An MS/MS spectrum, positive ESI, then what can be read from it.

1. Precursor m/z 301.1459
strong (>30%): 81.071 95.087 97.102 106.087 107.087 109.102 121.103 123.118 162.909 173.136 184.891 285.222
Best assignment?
Ion formula probably C18H21O4+. This scan alone may not settle the call. Observed at 8.0 min.
Fragment ions: m/z 123.118 C9H15+ | m/z 121.103 C9H13+ | m/z 109.102 C8H13+ | m/z 107.087 C8H11+ | m/z 97.102 C7H13+ | m/z 95.087 C7H11+ | m/z 81.071 C6H9+

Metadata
Sample origin: Homo sapiens
Acquired on: Q Exactive
Study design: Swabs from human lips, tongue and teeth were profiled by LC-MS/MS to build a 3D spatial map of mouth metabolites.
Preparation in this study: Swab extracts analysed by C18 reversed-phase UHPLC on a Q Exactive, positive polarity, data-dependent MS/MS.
Material: mouth swab
Method: C18 RP-UHPLC, Q Exactive, positive mode
Data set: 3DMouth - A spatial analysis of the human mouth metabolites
Keywords: Human, Swab, Mouth, Teeth
